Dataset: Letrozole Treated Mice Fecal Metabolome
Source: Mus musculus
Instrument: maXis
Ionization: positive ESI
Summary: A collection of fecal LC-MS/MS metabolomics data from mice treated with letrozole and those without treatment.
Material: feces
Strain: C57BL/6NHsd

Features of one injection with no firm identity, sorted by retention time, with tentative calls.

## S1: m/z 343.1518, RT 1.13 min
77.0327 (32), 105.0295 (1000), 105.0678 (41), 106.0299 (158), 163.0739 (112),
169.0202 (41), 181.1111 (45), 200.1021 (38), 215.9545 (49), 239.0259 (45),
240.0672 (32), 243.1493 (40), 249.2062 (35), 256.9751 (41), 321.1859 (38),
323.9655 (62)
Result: Composition C20H23O5+; not identified further. Much of the strong signal is not assigned to this ion.

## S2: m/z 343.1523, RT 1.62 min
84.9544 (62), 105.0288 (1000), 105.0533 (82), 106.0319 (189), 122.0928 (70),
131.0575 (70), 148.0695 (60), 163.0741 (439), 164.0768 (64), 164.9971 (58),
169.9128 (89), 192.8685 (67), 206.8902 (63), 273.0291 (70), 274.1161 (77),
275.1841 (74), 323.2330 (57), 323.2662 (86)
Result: Composition C20H23O5+; not identified further. Much of the strong signal is not assigned to this ion.

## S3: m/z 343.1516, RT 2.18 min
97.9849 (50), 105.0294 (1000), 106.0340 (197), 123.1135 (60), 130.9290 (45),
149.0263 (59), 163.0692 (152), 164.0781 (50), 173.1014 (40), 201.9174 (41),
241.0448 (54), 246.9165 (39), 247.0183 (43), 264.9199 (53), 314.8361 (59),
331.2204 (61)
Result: Composition C20H23O5+; not identified further. Much of the strong signal is not assigned to this ion.

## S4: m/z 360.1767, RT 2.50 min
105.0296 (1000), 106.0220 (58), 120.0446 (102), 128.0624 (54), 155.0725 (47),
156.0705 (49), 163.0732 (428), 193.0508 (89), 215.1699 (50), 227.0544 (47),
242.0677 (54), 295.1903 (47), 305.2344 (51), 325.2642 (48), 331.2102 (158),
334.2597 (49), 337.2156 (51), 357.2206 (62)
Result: Ion formula probably C20H26NO5+. A better scan would help confirm this. Much of the strong signal is not assigned to this ion.

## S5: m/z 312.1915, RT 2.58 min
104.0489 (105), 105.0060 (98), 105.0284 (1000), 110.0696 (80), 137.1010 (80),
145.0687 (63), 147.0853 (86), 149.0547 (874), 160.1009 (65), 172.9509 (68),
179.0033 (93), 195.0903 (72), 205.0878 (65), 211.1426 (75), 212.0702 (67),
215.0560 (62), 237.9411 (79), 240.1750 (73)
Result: Fragments with one fitting formula: 110.0696 C5H8N3+, 104.0489 C7H6N+. Formula: undetermined. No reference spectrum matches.

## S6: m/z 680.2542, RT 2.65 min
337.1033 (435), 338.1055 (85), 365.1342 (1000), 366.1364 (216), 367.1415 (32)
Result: Formula candidates: C32H42NO15+ (score 0.32, explains 100%). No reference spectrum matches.

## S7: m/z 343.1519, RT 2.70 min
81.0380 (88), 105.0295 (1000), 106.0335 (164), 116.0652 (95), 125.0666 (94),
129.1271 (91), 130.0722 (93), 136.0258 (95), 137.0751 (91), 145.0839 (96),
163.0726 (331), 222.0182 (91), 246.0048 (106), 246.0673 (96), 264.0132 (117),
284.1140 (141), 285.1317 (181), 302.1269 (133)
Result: Composition C20H23O5+; not identified further. A better scan would help confirm this. Much of the strong signal is not assigned to this ion.

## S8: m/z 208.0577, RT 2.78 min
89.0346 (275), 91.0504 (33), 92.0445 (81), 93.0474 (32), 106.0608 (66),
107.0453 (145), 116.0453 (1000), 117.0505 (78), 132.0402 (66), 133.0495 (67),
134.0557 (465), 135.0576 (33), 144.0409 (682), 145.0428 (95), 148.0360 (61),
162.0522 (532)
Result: Ion formula probably C8H11NNaO4+. This ion alone may not settle the call.
Peak assignments: m/z 148.0360 C6H7NNaO2+ loss of C2H4O2 | m/z 144.0409 C7H7NNaO+ loss of CH2O2 + H2O | m/z 134.0557 C6H9NNaO+ loss of C2H2O3 | m/z 132.0402 C6H7NNaO+ loss of C2H4O3 | m/z 116.0453 C6H7NNa+ loss of C2H4O4 | m/z 107.0453 C5H8NaO+ | m/z 106.0608 C5H9NNa+

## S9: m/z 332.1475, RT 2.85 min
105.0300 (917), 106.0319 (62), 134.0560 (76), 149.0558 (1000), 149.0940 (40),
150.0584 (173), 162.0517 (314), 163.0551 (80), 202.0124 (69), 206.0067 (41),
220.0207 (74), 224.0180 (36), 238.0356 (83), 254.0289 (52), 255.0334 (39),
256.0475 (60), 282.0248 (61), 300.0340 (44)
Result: Ion formula probably C18H22NO5+. This ion alone may not settle the call. Much of the strong signal is not assigned to this ion.

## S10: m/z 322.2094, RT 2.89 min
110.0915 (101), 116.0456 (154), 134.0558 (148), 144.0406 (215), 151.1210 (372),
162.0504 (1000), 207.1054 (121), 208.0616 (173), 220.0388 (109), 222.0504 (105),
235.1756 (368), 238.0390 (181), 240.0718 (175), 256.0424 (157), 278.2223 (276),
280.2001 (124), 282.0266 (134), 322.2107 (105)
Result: Fragments with one fitting formula: 151.1210 C9H15N2+. Formula: undetermined. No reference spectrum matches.

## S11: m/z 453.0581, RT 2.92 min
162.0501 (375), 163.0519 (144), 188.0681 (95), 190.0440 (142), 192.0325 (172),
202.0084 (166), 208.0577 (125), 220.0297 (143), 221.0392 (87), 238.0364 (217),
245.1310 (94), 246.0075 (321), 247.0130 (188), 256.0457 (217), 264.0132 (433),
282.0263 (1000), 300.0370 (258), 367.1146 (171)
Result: Formula candidates: C18H17N2O10S+ (score 0.33, explains 85%). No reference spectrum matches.

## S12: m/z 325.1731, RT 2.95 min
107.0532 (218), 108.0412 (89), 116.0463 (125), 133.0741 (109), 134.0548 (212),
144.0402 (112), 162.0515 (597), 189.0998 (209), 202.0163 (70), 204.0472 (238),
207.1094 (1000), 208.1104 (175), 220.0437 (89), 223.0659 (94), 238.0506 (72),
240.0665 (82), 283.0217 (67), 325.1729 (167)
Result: Fragments with one fitting formula: 133.0741 C8H9N2+. Formula: undetermined. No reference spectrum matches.

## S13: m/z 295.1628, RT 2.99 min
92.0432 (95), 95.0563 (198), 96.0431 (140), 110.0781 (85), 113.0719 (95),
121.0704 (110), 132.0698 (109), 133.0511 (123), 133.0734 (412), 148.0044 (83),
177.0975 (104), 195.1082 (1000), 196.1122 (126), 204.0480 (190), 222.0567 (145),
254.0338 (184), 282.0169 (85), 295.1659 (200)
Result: Formula: undetermined. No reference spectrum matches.

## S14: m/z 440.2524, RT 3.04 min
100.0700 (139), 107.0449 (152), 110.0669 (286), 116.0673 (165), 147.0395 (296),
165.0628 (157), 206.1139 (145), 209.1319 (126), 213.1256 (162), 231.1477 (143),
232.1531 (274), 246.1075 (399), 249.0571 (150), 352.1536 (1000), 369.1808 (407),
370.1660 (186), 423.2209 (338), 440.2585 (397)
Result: Precursor loses NH3 to 423.2209. Formula: undetermined. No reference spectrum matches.

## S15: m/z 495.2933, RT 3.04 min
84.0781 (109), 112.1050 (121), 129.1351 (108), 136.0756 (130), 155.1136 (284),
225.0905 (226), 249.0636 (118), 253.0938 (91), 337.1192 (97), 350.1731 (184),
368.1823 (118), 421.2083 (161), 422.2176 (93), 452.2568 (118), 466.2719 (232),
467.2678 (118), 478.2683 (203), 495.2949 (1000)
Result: Ion formula probably C28H39N4O4+. A better scan would help confirm this.

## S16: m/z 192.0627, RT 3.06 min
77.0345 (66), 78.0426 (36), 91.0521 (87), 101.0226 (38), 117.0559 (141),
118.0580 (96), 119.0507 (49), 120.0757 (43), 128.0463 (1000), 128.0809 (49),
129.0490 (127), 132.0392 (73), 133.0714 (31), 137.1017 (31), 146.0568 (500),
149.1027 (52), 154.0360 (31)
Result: Precursor loses CH2O2 to 146.0568, CH2O2 + H2O to 128.0463. Formula candidates: C8H11NNaO3+ (score 0.11, explains 57%). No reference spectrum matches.

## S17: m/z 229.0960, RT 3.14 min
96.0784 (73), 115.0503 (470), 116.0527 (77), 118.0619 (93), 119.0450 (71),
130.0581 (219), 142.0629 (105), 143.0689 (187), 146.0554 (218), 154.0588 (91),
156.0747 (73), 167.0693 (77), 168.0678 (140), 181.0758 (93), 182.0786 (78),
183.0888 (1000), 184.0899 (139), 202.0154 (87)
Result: Composition C13H13N2O2+; not identified further. A better scan would help confirm this.

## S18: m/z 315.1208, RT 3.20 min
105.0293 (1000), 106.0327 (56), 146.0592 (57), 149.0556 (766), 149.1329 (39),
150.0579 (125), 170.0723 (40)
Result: Composition C18H19O5+; not identified further. Much of the strong signal is not assigned to this ion.

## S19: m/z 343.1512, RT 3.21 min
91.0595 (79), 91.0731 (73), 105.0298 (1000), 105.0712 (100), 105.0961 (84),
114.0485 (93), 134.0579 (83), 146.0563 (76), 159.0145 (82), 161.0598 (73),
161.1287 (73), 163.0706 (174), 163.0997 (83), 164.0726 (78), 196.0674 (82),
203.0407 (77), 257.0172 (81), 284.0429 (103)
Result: Composition C20H23O5+; not identified further. A better scan would help confirm this. Much of the strong signal is not assigned to this ion.

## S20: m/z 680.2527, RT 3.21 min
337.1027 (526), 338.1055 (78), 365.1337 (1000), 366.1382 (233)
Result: Formula candidates: C32H42NO15+ (score 0.33, explains 77%). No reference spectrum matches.

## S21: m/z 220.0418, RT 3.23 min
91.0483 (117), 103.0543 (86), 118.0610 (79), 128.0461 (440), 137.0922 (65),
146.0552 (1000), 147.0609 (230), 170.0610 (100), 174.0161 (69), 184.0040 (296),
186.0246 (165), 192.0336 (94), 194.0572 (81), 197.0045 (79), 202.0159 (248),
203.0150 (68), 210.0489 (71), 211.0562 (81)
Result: Ion formula probably C11H10NO2S+. A better scan would help confirm this. Much of the strong signal is not assigned to this ion.

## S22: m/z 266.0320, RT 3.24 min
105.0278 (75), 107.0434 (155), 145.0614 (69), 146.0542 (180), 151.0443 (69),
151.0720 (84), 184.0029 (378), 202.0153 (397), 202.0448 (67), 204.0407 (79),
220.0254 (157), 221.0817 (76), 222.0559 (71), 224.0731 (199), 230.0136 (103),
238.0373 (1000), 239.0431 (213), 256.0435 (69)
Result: Precursor loses CH2O2 to 220.0254, CH2O2 + H2O to 202.0153. Formula: undetermined. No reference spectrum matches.

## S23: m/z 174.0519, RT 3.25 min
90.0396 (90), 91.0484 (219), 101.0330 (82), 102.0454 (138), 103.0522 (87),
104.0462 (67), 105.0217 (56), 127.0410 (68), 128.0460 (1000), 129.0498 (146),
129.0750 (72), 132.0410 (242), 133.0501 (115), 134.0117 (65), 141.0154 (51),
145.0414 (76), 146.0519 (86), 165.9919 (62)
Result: C8H9NNaO2+; most likely C8H9NO2 as [M+Na]+. No structure assigned.
Peak assignments: m/z 133.0501 C8H7NO+• | m/z 132.0410 C6H7NNaO+ loss of C2H2O | m/z 128.0460 C7H7NNa+ loss of CH2O2 | m/z 104.0462 C5H7NNa+ loss of C3H2O2 | m/z 103.0522 C8H7+ loss of H2NNaO2 | m/z 102.0454 C8H6+•
Structure candidates for C8H9NO2 [M+Na]+, most likely first: N-Phenylglycine, O=C(O)CNc1ccccc1 0.39 | none of these 0.61

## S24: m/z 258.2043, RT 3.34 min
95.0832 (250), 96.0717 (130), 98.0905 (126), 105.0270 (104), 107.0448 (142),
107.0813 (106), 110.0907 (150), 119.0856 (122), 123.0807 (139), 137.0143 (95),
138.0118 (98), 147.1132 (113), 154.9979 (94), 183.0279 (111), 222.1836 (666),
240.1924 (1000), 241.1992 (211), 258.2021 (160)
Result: Ion formula probably C14H28NO3+.

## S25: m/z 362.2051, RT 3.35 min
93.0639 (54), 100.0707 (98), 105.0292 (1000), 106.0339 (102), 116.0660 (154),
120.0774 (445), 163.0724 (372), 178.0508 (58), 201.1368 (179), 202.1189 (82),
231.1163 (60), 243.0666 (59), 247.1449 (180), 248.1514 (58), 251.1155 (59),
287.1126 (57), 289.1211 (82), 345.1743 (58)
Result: C19H28N3O4+; most likely C19H27N3O4 as [M+H]+. No structure assigned. A better scan would help confirm this.
Peak assignments: m/z 251.1155 C16H15N2O+ | m/z 201.1368 C13H17N2+ | m/z 105.0292 C2H5N2O3+ | m/z 93.0639 C2H9N2O2+
